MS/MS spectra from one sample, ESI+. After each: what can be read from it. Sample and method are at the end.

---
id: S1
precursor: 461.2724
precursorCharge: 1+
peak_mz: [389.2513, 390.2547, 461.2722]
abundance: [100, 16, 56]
Ion C21H42NaO9+, likely [M+Na]+ of C21H42O9; structure open. Eluted at 11.7 min.
Ranked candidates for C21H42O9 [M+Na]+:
  CC(O)COC(C)COC(C)COC(C)COC(C)COC(C)COCCC(=O)O: 0.24
  CC(O)COC(C)COC(C)COC(C)COC(C)COC(C)COC(C)C(=O)O (in silico): 0.11
  something else: 0.65
Annotated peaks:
  461.2722 precursor
  389.2513 C18H38NaO7+ loss of C3H4O2

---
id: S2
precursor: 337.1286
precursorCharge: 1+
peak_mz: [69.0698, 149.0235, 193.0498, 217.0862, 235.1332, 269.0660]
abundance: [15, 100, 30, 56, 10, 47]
Ion C17H21O7+, likely [M+H]+ of C17H20O7; structure open. Class: Benzene and substituted derivatives. Eluted at 11.2 min.
Annotated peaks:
  269.0660 C12H13O7+ loss of C5H8
  235.1332 C14H19O3+
  217.0862 C13H13O3+
  193.0498 C10H9O4+
  149.0235 C8H5O3+
  69.0698 C5H9+

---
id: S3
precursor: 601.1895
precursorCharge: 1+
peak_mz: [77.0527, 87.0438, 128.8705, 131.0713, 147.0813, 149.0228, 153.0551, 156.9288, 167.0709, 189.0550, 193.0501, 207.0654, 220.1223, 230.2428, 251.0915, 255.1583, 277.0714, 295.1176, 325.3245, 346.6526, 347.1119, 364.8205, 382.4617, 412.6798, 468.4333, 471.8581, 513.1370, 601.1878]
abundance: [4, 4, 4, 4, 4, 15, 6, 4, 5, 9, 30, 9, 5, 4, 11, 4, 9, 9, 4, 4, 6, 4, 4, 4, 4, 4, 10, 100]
Tentative composition C28H34NaO13+. Eluted at 12.0 min.
Ranked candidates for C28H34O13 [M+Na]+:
  O=C(OCCOCCO)c1ccc(C(=O)OCCOCCOC(=O)c2ccc(C(=O)OCCOCCO)cc2)cc1 (in silico): 0.09
  O=C(OCCOCCO)c1ccccc1C(=O)OCCOCCOC(=O)c1ccccc1C(=O)OCCOCCO: 0.05
  something else: 0.86
Annotated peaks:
  601.1878 precursor
  513.1370 C24H26NaO11+ loss of C4H8O2
  347.1119 C18H19O7+
  295.1176 C15H19O6+
  277.0714 C14H13O6+
  255.1583 C14H23O4+
  251.0915 C13H15O5+
  207.0654 C11H11O4+
  193.0501 C10H9O4+
  189.0550 C11H9O3+
  167.0709 C9H11O3+
  153.0551 C8H9O3+
  149.0228 C8H5O3+
  147.0813 C10H11O+
  87.0438 C4H7O2+

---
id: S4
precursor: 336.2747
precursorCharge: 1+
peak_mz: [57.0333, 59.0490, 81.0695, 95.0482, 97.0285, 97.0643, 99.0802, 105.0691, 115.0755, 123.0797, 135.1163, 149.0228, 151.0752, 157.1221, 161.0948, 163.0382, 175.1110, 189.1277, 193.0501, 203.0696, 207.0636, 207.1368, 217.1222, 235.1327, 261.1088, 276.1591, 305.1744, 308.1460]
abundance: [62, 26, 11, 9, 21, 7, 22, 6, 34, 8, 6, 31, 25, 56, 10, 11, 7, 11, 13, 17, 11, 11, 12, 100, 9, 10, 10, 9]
Ion C17H38NO5+, likely [M+NH4]+ of C17H34O5; structure open. Eluted at 11.7 min.
Annotated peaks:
  175.1110 C12H15O+
  157.1221 C9H17O2+
  151.0752 C9H11O2+
  135.1163 C10H15+
  123.0797 C8H11O+
  115.0755 C6H11O2+
  105.0691 C8H9+
  99.0802 C6H11O+
  97.0643 C6H9O+
  97.0285 C5H5O2+
  95.0482 C6H7O+
  81.0695 C6H9+
  59.0490 C3H7O+
  57.0333 C3H5O+

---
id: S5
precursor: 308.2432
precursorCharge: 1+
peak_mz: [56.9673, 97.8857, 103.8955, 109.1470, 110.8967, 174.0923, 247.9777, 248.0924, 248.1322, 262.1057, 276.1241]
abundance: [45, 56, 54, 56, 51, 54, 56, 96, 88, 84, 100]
Tentative composition C15H34NO5+. Another ion of the same compound would help confirm this. Eluted at 11.7 min.

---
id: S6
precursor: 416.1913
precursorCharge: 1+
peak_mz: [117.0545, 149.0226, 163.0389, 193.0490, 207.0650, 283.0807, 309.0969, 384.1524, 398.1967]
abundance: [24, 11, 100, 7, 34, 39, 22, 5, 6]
Ion C19H30NO9+, likely [M+NH4]+ of C19H26O9; structure open. Class: Benzene and substituted derivatives. Eluted at 12.3 min.
Annotated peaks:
  283.0807 C13H15O7+
  207.0650 C11H11O4+
  193.0490 C10H9O4+
  163.0389 C9H7O3+
  149.0226 C8H5O3+
  117.0545 C5H9O3+

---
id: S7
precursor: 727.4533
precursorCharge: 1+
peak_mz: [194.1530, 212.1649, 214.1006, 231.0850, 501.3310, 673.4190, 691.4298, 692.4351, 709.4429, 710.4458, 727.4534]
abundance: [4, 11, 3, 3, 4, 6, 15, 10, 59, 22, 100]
Ion C41H63N2O9+, likely [M+H]+ of C41H62N2O9; structure open. Eluted at 12.2 min.
Annotated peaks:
  727.4534 precursor
  709.4429 C41H61N2O8+ loss of H2O
  691.4298 C41H59N2O7+ loss of 2 H2O
  673.4190 C41H57N2O6+ loss of 3 H2O
  501.3310 C29H45N2O5+
  212.1649 C12H22NO2+
  194.1530 C12H20NO+

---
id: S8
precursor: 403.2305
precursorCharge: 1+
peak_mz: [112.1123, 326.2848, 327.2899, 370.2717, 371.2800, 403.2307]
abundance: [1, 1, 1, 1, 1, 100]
Tentative composition C24H35O3S+. A better scan would help confirm this. Eluted at 11.2 min.

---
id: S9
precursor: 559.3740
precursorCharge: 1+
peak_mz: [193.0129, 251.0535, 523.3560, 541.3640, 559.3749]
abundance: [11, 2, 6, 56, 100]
Tentative composition C32H51N2O6+. Eluted at 11.2 min.
Annotated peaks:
  559.3749 precursor
  541.3640 C32H49N2O5+ loss of H2O
  193.0129 C9H5O5+

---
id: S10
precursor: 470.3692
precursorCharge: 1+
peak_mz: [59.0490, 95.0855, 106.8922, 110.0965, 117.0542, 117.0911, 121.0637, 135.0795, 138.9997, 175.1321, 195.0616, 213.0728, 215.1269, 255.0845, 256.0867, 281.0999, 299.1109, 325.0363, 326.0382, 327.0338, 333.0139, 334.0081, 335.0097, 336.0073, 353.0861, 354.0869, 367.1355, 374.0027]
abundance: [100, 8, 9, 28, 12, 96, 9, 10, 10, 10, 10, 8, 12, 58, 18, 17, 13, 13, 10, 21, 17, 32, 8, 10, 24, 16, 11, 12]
Ion formula C23H52NO8+; adduct and structure open. A better scan would help confirm this. Eluted at 11.3 min.

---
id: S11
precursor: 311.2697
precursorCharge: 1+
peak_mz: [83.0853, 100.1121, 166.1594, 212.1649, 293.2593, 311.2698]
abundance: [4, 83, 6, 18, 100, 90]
Tentatively 1,8-diazacycloicosane-9,20-dione, O=C1CCCCCCCCCCC(=O)NCCCCCCN1 (C18H34N2O2, [M+H]+). Eluted at 11.4 min.
Ranked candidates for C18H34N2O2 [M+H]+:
  1,8-diazacycloicosane-9,20-dione, O=C1CCCCCCCCCCC(=O)NCCCCCCN1: 0.52
  something else: 0.48
Annotated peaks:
  311.2698 precursor
  293.2593 C18H33N2O+ loss of H2O
  212.1649 C12H22NO2+ loss of C6H13N
  166.1594 C11H20N+
  100.1121 C6H14N+

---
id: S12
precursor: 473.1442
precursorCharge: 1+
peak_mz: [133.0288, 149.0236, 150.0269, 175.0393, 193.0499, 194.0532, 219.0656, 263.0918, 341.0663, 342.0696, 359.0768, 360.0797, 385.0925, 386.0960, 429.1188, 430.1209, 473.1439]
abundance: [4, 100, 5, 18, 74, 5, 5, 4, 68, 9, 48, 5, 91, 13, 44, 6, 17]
Tentatively O=C1OCCOCCOC(=O)c2cccc(c2)C(=O)OCCOCCOC(=O)c2cccc1c2 or a related isomer (C24H24O10, [M+H]+). Class: Carboxylic acids and derivatives. Eluted at 11.9 min.
Ranked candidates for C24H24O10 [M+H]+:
  O=C1OCCOCCOC(=O)c2ccc(cc2)C(=O)OCCOCCOC(=O)c2ccc1cc2: 0.30
  O=C1OCCOCCOC(=O)c2cccc(c2)C(=O)OCCOCCOC(=O)c2cccc1c2: 0.10
  O=C1OCCOCCOC(=O)c2ccccc2C(=O)OCCOCCOC(=O)c2ccccc21: 0.05
  something else: 0.55
Annotated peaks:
  473.1439 precursor
  429.1188 C22H21O9+ loss of C2H4O
  385.0925 C20H17O8+ loss of C4H8O2
  359.0768 C18H15O8+
  341.0663 C18H13O7+
  263.0918 C14H15O5+
  219.0656 C12H11O4+
  193.0499 C10H9O4+
  175.0393 C10H7O3+
  149.0236 C8H5O3+

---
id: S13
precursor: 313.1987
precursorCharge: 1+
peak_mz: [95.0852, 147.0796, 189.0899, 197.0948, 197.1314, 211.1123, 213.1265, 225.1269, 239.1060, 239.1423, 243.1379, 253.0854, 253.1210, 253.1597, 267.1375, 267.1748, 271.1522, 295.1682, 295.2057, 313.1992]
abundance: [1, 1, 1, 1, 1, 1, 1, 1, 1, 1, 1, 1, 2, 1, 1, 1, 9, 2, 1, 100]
Ion formula C15H30NaO5+; adduct and structure open. Another ion of the same compound would help confirm this. Eluted at 11.9 min.

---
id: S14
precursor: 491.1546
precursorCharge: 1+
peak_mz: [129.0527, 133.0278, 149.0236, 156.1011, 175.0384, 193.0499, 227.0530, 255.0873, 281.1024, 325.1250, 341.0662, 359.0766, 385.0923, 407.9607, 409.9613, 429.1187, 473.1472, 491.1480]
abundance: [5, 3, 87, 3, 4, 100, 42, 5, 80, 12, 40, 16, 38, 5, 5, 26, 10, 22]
Tentatively O=C(OCCO)c1ccc(C(=O)OCCOC(=O)c2ccc(C(=O)OCCOCCO)cc2)cc1 or a related isomer (C24H26O11, [M+H]+). Class: Carboxylic acids and derivatives. A better scan would help confirm this. Eluted at 11.9 min.
Ranked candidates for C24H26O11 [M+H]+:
  O=C(OCCO)c1ccc(C(=O)OCCOC(=O)c2ccc(C(=O)OCCOCCO)cc2)cc1: 0.22
  something else: 0.78
Annotated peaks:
  429.1187 C22H21O9+ loss of C2H6O2
  385.0923 C20H17O8+
  359.0766 C18H15O8+
  341.0662 C18H13O7+
  281.1024 C14H17O6+
  193.0499 C10H9O4+
  175.0384 C10H7O3+
  149.0236 C8H5O3+

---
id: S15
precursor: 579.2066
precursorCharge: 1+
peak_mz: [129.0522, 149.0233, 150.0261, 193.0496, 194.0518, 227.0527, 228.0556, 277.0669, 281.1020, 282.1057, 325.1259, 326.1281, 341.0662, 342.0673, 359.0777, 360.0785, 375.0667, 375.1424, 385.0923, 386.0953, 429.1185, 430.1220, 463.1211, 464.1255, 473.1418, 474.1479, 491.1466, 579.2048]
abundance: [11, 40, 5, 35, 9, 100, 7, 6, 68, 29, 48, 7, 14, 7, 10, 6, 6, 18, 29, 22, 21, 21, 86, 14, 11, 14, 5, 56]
Tentative composition C26H36NaO13+. A better scan would help confirm this. Eluted at 12.2 min.
Annotated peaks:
  579.2048 precursor
  474.1479 C22H27NaO10+•
  473.1418 C22H26NaO10+
  463.1211 C20H24NaO11+
  430.1220 C20H23NaO9+•
  375.1424 C20H23O7+
  325.1259 C14H22NaO7+
  281.1020 C14H17O6+
  227.0527 C8H12NaO6+
  193.0496 C10H9O4+
  149.0233 C8H5O3+
  129.0522 C4H10NaO3+

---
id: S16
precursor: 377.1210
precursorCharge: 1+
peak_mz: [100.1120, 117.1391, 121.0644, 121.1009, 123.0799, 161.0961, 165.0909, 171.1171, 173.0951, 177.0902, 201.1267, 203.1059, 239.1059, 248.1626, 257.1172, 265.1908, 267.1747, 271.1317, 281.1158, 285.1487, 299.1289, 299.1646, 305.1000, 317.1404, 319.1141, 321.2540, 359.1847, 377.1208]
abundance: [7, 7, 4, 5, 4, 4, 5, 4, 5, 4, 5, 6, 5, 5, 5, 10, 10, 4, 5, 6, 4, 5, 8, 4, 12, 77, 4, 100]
Ion formula C17H22NaO8+; adduct and structure open. A better scan would help confirm this. Eluted at 11.2 min.

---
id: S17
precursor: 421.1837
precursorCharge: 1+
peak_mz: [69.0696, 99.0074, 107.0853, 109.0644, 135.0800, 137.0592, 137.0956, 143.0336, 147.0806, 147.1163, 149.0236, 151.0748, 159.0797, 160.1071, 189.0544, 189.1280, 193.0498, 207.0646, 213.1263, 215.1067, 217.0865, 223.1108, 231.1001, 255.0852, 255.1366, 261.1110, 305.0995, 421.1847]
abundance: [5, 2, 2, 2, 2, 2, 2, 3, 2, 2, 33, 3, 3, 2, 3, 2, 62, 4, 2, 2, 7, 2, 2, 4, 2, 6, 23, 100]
Ion C20H30NaO8+, likely [M+Na]+ of C20H30O8; structure open. Class: Benzene and substituted derivatives. Eluted at 12.0 min.
Ranked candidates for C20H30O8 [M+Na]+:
  bis[2-(2-ethoxyethoxy)ethyl] benzene-1,2-dicarboxylate, CCOCCOCCOC(=O)c1ccccc1C(=O)OCCOCCOCC: 0.16
  bis[2-(2-ethoxyethoxy)ethyl] benzene-1,3-dicarboxylate, CCOCCOCCOC(=O)c1cccc(C(=O)OCCOCCOCC)c1: 0.09
  bis[2-(2-ethoxyethoxy)ethyl] benzene-1,4-dicarboxylate, CCOCCOCCOC(=O)c1ccc(C(=O)OCCOCCOCC)cc1: 0.08
  bis[1-(1-ethoxyethoxy)ethyl] benzene-1,4-dicarboxylate, CCOC(C)OC(C)OC(=O)c1ccc(C(=O)OC(C)OC(C)OCC)cc1: 0.05
  bis[2,2-bis(hydroxymethyl)butyl] benzene-1,4-dicarboxylate, CCC(CO)(CO)COC(=O)c1ccc(C(=O)OCC(CC)(CO)CO)cc1: 0.04
  something else: 0.58
Annotated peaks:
  421.1847 precursor
  305.0995 C14H18NaO6+
  261.1110 C15H17O4+
  255.0852 C12H15O6+
  217.0865 C13H13O3+
  207.0646 C11H11O4+
  193.0498 C10H9O4+
  189.0544 C11H9O3+
  159.0797 C11H11O+
  151.0748 C9H11O2+
  149.0236 C8H5O3+
  143.0336 C6H7O4+
  137.0592 C8H9O2+
  69.0696 C5H9+

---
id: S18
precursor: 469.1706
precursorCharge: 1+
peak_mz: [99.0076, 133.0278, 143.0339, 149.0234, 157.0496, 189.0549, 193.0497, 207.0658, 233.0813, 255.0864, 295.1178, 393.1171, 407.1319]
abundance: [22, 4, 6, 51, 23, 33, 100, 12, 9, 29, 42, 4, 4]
Ion C22H29O11+, likely [M+H]+ of C22H28O11; structure open. Eluted at 12.1 min.
Annotated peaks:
  393.1171 C19H21O9+ loss of C3H8O2
  295.1178 C15H19O6+
  255.0864 C12H15O6+
  233.0813 C13H13O4+
  207.0658 C11H11O4+
  193.0497 C10H9O4+
  189.0549 C11H9O3+
  157.0496 C7H9O4+
  149.0234 C8H5O3+
  143.0339 C6H7O4+
  99.0076 C4H3O3+

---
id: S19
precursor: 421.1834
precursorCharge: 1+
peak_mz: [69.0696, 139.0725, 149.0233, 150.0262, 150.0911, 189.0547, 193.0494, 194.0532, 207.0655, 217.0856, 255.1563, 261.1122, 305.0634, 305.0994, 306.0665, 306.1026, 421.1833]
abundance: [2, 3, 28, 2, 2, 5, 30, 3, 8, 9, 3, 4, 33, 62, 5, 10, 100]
Ion C20H30NaO8+, likely [M+Na]+ of C20H30O8; structure open. Class: Benzene and substituted derivatives. Eluted at 12.4 min.
Ranked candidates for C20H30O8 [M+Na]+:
  bis[2-(2-ethoxyethoxy)ethyl] benzene-1,2-dicarboxylate, CCOCCOCCOC(=O)c1ccccc1C(=O)OCCOCCOCC: 0.17
  bis[2-(2-ethoxyethoxy)ethyl] benzene-1,3-dicarboxylate, CCOCCOCCOC(=O)c1cccc(C(=O)OCCOCCOCC)c1: 0.09
  bis[2-(2-ethoxyethoxy)ethyl] benzene-1,4-dicarboxylate, CCOCCOCCOC(=O)c1ccc(C(=O)OCCOCCOCC)cc1: 0.08
  bis[1-(1-ethoxyethoxy)ethyl] benzene-1,4-dicarboxylate, CCOC(C)OC(C)OC(=O)c1ccc(C(=O)OC(C)OC(C)OCC)cc1: 0.05
  bis[2,2-bis(hydroxymethyl)butyl] benzene-1,4-dicarboxylate, CCC(CO)(CO)COC(=O)c1ccc(C(=O)OCC(CC)(CO)CO)cc1: 0.04
  something else: 0.57
Annotated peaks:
  421.1833 precursor
  305.0994 C14H18NaO6+
  305.0634 C13H14NaO7+
  261.1122 C15H17O4+
  255.1563 C12H24NaO4+
  217.0856 C13H13O3+
  207.0655 C11H11O4+
  193.0494 C10H9O4+
  189.0547 C11H9O3+
  149.0233 C8H5O3+
  139.0725 C6H12NaO2+

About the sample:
Source given for the study: environmental samples
Mass spectrometer: Q Exactive
Preparation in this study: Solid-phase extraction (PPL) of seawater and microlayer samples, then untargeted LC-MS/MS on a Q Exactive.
Sample: extract: solid-phase extraction (PPL); material: dissolved organic matter; setting: seaspray mesocosm
Project: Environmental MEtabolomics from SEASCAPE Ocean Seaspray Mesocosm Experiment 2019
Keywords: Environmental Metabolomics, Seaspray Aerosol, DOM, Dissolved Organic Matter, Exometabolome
